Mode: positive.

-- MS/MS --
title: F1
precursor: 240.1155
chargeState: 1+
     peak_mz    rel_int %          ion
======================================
      57.071        100.0      C4H9+
      67.055         37.4      C5H7+
      95.086         61.5     C7H11+
     105.034         42.8     C7H5O+
     109.101         45.6     C8H13+
     210.990         32.8
-> Tentative composition C13H19ClNO+. Retention time: 6.9 min.

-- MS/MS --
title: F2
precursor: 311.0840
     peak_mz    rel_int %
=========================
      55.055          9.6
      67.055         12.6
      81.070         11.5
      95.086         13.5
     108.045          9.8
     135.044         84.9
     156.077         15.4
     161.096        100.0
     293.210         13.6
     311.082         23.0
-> Ranked ion formulas (unconfirmed): C18H16O3P+ (score 0.55, explains 45%); C19H16ClO2+ (score 0.16, explains 45%). Under C18H16O3P+: main product ions: 81.070 C6H9+, 67.055 C5H7+, 55.055 C4H7+. Retention time: 6.9 min.

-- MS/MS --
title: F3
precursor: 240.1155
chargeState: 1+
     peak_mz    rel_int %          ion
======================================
      57.071        100.0      C4H9+
      67.055         44.1      C5H7+
      71.086         50.7     C5H11+
      81.071         43.4      C6H9+
      86.097         67.5    C5H12N+
      95.050         36.9     C6H7O+
      95.086         62.5     C7H11+
     105.034         61.3     C7H5O+
     111.118         39.4
     164.077         37.9
-> Tentative composition C13H19ClNO+. A better scan would help confirm this. Retention time: 6.9 min.

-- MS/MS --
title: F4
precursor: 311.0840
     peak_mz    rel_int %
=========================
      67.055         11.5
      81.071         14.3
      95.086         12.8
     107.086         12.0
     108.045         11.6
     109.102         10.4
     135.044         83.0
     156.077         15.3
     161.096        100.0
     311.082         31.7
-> Ranked ion formulas (unconfirmed): C18H16O3P+ (score 0.54, explains 55%); C19H16ClO2+ (score 0.25, explains 55%). Under C18H16O3P+: peaks explained: 107.086 C8H11+, 81.071 C6H9+, 67.055 C5H7+. Retention time: 6.9 min.

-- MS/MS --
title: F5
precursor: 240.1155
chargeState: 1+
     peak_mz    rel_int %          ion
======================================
      55.055         27.5      C4H7+
      57.071        100.0      C4H9+
      66.075         32.8
      71.086         29.2     C5H11+
      81.070         50.6      C6H9+
      83.086         38.2     C6H11+
      86.097         65.5    C5H12N+
      95.086         55.9     C7H11+
     180.799         32.0
-> Tentative composition C13H19ClNO+. Retention time: 6.9 min.
Chance of each structure for C13H18ClNO [M+H]+: 3-(butylamino)-1-(4-chlorophenyl)propan-1-one, CCCCNCCC(=O)c1ccc(Cl)cc1, p=0.10 | something else, p=0.90

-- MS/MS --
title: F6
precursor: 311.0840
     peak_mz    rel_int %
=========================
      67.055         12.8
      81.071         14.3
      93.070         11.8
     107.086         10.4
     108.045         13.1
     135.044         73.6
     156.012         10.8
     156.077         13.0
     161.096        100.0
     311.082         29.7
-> Ranked ion formulas (unconfirmed): C19H16ClO2+ (score 0.26, explains 47%). Fragments with one fitting formula: 108.045 C6H6NO+, 107.086 C8H11+. Retention time: 6.9 min.

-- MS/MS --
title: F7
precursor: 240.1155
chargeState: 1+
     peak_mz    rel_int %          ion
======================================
      53.972         30.9
      56.966         40.5
      57.071        100.0      C4H9+
      58.066         45.1     C3H8N+
      71.086         40.9     C5H11+
      76.028         29.3
      86.097         46.8    C5H12N+
      89.060         31.8
      95.086         53.6     C7H11+
     164.079         32.2
-> Tentative composition C13H19ClNO+. A better scan would help confirm this. Retention time: 6.9 min.

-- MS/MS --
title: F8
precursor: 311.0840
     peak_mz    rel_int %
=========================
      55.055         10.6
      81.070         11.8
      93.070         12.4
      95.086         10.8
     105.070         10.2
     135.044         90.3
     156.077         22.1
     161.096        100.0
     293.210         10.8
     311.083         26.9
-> Ranked ion formulas (unconfirmed): C18H16O3P+ (score 0.55, explains 54%); C19H16ClO2+ (score 0.23, explains 51%). Under C18H16O3P+: peaks explained: 105.070 C8H9+, 93.070 C7H9+, 81.070 C6H9+, 55.055 C4H7+. Retention time: 7.0 min.

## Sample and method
Source given for the study: chemicals
Acquired on: Q Exactive Plus
Preparation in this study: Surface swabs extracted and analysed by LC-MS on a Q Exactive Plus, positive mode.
Material: surface swab
Method: positive mode, Q Exactive Plus
Setting: door handle
Door handle site: D
Dataset: 06242021-swab-project- -run-by
